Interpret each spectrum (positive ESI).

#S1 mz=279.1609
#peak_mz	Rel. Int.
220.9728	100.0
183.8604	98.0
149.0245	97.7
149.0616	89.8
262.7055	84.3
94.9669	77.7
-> Tentative composition C16H23O4+. A better scan would help confirm this. Retention 1.2 min.

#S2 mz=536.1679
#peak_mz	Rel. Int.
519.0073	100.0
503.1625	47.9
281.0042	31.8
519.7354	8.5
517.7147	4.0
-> Likely siloxane background ion. A better scan would help confirm this. Confidence 0.93. Retention 1.2 min.

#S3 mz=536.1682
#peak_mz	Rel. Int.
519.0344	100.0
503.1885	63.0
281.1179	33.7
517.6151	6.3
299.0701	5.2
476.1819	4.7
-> Likely siloxane background ion. A better scan would help confirm this. Confidence 0.93. Retention 1.6 min.

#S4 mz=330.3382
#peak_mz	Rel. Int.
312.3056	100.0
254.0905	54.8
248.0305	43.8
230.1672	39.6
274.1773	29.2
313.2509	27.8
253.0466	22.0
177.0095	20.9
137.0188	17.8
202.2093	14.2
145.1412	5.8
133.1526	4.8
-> Tentative composition C20H44NO2+. Much of the strong signal is not assigned to this ion. Retention 1.7 min.

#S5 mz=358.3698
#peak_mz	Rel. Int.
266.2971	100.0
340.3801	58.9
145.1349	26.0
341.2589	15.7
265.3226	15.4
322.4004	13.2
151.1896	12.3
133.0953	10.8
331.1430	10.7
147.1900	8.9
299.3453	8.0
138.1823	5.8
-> Ion formula C22H48NO2+; adduct and structure open. Much of the strong signal is not assigned to this ion. Retention 1.3 min.

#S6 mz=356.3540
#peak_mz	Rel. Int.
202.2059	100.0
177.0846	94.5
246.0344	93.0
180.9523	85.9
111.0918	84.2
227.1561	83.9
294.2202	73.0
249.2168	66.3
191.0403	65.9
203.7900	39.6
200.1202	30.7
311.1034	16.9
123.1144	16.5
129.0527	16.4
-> Tentative composition C22H46NO2+. Much of the strong signal is not assigned to this ion. Retention 1.7 min.

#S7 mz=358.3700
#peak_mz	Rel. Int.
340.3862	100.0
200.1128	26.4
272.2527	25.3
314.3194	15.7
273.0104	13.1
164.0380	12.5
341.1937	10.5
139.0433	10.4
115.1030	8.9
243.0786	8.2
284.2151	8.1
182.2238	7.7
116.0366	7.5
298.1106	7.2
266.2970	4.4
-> Tentative composition C22H48NO2+. A better scan would help confirm this. Much of the strong signal is not assigned to this ion. Retention 1.7 min.

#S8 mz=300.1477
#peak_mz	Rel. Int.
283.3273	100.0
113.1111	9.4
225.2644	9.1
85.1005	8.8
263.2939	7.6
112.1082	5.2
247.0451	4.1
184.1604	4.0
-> Tentative composition C14H23ClN3O2+. A better scan would help confirm this. Much of the strong signal is not assigned to this ion. Retention 1.5 min.

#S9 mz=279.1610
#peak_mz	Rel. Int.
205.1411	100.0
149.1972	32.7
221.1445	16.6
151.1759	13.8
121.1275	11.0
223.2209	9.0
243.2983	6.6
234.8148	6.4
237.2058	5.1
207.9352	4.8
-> Tentative composition C16H23O4+. A better scan would help confirm this. Much of the strong signal is not assigned to this ion. Retention 1.4 min.

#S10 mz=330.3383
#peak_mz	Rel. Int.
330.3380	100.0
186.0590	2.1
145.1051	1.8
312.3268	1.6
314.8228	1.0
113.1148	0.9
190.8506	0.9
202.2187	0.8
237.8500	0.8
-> Tentative composition C20H44NO2+. Retention 1.5 min.

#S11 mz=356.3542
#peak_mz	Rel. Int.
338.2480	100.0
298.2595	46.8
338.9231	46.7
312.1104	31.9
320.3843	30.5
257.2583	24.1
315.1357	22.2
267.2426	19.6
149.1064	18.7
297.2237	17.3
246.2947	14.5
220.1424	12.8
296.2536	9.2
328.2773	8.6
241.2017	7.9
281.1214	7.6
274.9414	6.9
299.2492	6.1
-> Tentative composition C22H46NO2+. A better scan would help confirm this. Much of the strong signal is not assigned to this ion. Retention 1.3 min.

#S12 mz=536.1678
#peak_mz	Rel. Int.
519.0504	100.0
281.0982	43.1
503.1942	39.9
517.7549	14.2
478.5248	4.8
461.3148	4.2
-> Likely siloxane background ion. A better scan would help confirm this. Confidence 0.93. Retention 1.8 min.

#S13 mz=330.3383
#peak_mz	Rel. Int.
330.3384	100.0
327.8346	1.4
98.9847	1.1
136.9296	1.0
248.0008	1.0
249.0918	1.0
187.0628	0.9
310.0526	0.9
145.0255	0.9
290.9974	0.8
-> Tentative composition C20H44NO2+. Retention 1.1 min.

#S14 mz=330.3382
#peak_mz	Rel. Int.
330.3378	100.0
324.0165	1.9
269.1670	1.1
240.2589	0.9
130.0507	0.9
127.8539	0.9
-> Tentative composition C20H44NO2+. Retention 1.7 min.

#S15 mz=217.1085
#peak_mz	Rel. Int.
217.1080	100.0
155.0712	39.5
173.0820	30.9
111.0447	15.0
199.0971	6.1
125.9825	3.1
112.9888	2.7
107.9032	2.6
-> Losses from the precursor: H2O to 199.0971. Formula candidates: C10H17O5+ (score 0.81, explains 78%). The first would be C10H16O5 as [M+H]+. If C10H17O5+: peaks explained: 199.0971 C10H15O4+, 173.0820 C8H13O4+, 155.0712 C8H11O3+, 111.0447 C6H7O2+. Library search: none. Retention 1.1 min.

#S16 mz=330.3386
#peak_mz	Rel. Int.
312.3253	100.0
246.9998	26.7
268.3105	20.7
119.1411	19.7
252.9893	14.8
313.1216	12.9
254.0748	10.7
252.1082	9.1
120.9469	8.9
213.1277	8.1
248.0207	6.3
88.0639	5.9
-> Tentative composition C20H44NO2+. A better scan would help confirm this. Retention 1.0 min.

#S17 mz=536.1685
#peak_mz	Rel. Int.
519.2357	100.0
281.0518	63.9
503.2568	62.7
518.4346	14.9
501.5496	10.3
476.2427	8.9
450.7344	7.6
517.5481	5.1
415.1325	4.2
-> Likely siloxane background ion. A better scan would help confirm this. Confidence 0.93. Retention 1.4 min.

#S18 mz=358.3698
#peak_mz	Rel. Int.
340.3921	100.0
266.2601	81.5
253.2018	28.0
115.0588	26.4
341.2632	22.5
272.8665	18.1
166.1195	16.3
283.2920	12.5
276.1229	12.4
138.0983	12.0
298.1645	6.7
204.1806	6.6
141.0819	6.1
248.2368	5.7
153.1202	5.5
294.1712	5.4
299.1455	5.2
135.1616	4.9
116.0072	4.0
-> Tentative composition C22H48NO2+. A better scan would help confirm this. Much of the strong signal is not assigned to this ion. Retention 1.2 min.

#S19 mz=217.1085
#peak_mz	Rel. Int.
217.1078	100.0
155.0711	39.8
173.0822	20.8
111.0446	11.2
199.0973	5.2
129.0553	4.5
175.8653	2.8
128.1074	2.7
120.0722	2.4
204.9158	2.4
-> Losses from the precursor: H2O to 199.0973. Formula candidates: C10H17O5+ (score 0.80, explains 74%). The first would be C10H16O5 as [M+H]+. If C10H17O5+: assigned ions: 199.0973 C10H15O4+, 173.0822 C8H13O4+, 155.0711 C8H11O3+, 129.0553 C6H9O3+, 111.0446 C6H7O2+. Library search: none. Retention 1.4 min.

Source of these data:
Source: Homo sapiens
Mass spectrometer: LTQ Orbitrap Velos
Preparation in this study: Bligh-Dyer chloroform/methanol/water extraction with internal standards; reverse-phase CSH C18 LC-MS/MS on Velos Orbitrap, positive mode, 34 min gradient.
Sample metadata: strain: HEK293T; material: cells; treatment: GFP plasmid; time: 48 h
Dataset: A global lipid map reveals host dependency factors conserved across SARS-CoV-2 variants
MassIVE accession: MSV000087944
